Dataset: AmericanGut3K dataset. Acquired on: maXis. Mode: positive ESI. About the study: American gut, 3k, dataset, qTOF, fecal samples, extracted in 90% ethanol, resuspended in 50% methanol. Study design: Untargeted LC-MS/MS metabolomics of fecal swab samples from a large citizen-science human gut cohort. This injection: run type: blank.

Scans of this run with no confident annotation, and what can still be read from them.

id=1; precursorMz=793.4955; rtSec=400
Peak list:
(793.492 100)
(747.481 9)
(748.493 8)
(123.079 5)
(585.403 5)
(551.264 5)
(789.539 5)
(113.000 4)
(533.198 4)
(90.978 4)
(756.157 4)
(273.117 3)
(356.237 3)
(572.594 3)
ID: Best ion formula, uncertain: C38H74NaO15+. Another ion of the same compound would help confirm this.

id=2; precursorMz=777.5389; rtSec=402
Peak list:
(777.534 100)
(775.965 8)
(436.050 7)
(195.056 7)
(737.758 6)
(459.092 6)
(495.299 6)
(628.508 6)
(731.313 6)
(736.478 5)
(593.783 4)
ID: Best ion formula, uncertain: C40H78N2O10P+.

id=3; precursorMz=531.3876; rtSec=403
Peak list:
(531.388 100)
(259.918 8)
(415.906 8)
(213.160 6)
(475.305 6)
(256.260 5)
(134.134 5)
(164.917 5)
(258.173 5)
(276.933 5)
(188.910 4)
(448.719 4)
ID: Best ion formula, uncertain: C27H56NaO8+. Another ion of the same compound would help confirm this.

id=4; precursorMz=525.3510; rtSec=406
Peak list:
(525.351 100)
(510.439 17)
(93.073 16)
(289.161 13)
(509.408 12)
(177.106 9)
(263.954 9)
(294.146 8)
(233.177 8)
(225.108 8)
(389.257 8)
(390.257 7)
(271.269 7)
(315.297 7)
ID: Best ion formula, uncertain: C31H50NaO5+. Another ion of the same compound would help confirm this.

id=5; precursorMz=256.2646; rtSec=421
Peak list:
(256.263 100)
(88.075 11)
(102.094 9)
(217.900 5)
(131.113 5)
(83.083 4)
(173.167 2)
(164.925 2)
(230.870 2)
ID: Ion C16H34NO+, likely [M+H]+ of C16H33NO; structure open.

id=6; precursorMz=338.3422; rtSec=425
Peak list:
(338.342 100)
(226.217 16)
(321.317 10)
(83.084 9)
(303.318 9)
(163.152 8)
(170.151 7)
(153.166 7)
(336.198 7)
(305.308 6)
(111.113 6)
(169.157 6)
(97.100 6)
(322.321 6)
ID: Ion C22H44NO+, likely [M+H]+ of C22H43NO; structure open.

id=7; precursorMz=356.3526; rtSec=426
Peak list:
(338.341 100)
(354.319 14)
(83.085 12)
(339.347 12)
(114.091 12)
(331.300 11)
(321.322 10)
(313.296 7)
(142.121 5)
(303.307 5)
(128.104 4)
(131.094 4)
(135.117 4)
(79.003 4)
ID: Main product ions: 338.341 C22H44NO+, 114.091 C6H12NO+, 83.085 C6H11+. Ion C22H46NO2+, likely [M+H]+ of C22H45NO2; structure open.

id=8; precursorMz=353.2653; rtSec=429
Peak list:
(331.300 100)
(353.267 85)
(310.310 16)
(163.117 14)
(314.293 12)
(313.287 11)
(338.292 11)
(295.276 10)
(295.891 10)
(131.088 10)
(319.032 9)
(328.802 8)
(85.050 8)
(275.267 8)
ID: Composition C19H38NaO4+; not identified further. Another ion of the same compound would help confirm this. Some main peaks are unassigned, so the spectrum may be mixed.

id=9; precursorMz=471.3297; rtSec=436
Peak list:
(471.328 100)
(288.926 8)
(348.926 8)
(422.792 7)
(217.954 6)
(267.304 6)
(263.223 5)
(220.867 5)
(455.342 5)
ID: Best ion formula, uncertain: C24H48NaO7+. Another ion of the same compound would help confirm this.

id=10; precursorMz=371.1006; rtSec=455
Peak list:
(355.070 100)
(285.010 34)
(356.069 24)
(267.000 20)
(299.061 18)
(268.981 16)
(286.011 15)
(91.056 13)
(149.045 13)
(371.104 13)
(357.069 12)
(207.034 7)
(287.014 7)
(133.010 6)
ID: Likely siloxane background ion.

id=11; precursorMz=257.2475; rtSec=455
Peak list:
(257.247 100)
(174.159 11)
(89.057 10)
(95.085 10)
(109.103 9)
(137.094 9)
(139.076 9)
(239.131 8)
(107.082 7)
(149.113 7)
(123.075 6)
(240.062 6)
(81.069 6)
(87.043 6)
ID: Ion C16H33O2+, likely [M+H]+ of C16H32O2; structure open.

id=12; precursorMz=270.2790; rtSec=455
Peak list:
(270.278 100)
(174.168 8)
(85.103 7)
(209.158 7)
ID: Best ion formula, uncertain: C17H36NO+.

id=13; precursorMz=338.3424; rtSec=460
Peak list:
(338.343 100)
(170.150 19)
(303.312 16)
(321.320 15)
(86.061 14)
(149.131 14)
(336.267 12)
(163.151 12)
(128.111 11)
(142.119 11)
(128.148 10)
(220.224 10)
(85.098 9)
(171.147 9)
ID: Best ion formula, uncertain: C22H44NO+.

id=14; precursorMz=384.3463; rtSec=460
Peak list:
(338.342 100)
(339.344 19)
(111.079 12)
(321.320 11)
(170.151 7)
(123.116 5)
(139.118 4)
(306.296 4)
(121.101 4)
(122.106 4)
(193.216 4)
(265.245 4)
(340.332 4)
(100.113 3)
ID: Peaks explained: 338.342 C22H44NO+, 123.116 C9H15+. Ion C23H46NO3+, likely [M+H]+ of C23H45NO3; structure open.
Possible structures for C23H45NO3 [M+H]+ (probability): 0.13 2-amino-8-oxotricosanoic acid, CCCCCCCCCCCCCCCC(=O)CCCCCC(N)C(=O)O | 0.87 other

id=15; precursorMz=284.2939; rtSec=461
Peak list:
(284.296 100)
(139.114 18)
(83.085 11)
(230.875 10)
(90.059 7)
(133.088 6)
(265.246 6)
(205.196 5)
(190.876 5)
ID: Best ion formula, uncertain: C18H38NO+.

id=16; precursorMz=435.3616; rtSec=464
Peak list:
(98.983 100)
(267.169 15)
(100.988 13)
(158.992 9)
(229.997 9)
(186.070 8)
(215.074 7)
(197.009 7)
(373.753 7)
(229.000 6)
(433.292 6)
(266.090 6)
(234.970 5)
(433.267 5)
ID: Composition C24H52O4P+; not identified further. A better scan would help confirm this.

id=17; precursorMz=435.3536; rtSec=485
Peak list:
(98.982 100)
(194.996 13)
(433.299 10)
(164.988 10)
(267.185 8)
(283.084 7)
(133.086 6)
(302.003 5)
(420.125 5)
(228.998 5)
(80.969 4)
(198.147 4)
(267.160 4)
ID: Best ion formula, uncertain: C24H48N2NaO3+. A better scan would help confirm this. Some main peaks are unassigned, so the spectrum may be mixed.

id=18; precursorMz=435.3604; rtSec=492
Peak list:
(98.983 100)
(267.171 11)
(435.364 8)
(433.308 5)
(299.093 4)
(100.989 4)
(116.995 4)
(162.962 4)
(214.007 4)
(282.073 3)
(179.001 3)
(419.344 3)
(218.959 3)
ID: Composition C24H52O4P+; not identified further. A better scan would help confirm this.

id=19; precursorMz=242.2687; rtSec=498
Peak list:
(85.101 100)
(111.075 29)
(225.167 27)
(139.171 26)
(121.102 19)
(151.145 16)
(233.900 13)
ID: Not annotated.

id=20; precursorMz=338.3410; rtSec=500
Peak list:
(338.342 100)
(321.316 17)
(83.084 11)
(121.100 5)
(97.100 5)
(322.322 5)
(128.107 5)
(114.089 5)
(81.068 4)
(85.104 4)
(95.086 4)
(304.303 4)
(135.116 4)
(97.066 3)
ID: Composition C22H44NO+; not identified further. A better scan would help confirm this.

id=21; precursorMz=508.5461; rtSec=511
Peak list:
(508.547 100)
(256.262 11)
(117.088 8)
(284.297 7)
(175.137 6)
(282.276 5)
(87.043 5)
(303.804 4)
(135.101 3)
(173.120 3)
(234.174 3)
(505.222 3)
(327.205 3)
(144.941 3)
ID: Best ion formula, uncertain: C34H70NO+. A better scan would help confirm this.

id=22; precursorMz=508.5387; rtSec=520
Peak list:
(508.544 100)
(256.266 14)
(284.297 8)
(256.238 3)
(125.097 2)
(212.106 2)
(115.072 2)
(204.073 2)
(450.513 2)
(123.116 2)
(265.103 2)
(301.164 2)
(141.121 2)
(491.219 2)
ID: Fragments with one fitting formula: 125.097 C8H13O+, 123.116 C9H15+.

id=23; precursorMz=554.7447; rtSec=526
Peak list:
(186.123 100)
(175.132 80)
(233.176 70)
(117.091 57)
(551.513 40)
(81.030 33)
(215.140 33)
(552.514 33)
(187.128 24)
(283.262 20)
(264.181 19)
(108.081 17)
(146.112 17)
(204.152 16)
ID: Fragments with one fitting formula: 108.081 C7H10N+.

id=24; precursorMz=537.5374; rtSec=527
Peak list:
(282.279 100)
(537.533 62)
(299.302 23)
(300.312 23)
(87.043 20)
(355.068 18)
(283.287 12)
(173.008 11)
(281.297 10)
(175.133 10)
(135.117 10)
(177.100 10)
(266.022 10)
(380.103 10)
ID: Ion C34H69N2O2+, likely [M+H]+ of C34H68N2O2; structure open. A better scan would help confirm this.
Possible structures for C34H68N2O2 [M+H]+ (probability): 0.24 N-[2-(hexadecanoylamino)ethyl]hexadecanamide, CCCCCCCCCCCCCCCC(=O)NCCNC(=O)CCCCCCCCCCCCCCC | 0.06 2-hexyl-N-[2-(2-hexyldecanoylamino)ethyl]decanamide, CCCCCCCCC(CCCCCC)C(=O)NCCNC(=O)C(CCCCCC)CCCCCCCC | 0.70 other

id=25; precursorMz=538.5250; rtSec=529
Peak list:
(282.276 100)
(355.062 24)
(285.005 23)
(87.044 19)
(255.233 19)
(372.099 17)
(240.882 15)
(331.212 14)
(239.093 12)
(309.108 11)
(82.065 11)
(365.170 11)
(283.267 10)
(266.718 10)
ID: Fragments with one fitting formula: 87.044 C4H7O2+, 82.065 C5H8N+.

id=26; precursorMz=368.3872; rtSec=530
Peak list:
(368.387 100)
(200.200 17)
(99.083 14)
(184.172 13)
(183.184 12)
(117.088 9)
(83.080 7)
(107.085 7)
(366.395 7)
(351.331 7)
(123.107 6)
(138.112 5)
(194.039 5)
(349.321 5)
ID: Best ion formula, uncertain: C24H50NO+. A better scan would help confirm this.

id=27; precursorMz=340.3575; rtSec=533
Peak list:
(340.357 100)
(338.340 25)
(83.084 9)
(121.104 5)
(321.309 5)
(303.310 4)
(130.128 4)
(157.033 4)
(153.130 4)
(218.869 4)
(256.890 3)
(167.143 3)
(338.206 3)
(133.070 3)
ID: Best ion formula, uncertain: C22H46NO+.

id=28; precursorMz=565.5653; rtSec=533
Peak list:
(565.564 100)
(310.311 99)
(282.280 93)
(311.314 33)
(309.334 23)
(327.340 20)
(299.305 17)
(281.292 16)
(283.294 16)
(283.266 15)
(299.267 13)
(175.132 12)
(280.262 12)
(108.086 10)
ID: [M+H]+ of C36H72N2O2; probably N-[2-(hexadecanoylamino)ethyl]octadecanamide, CCCCCCCCCCCCCCCCCC(=O)NCCNC(=O)CCCCCCCCCCCCCCC or a near isomer. Likely class: Fatty Acyls. A better scan would help confirm this.
Possible structures for C36H72N2O2 [M+H]+ (probability): 0.74 N-[2-(hexadecanoylamino)ethyl]octadecanamide, CCCCCCCCCCCCCCCCCC(=O)NCCNC(=O)CCCCCCCCCCCCCCC | 0.26 other

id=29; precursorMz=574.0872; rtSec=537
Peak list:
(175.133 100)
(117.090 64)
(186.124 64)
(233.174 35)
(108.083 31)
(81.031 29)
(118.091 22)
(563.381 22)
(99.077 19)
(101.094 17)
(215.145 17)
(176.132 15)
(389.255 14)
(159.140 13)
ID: No annotation.
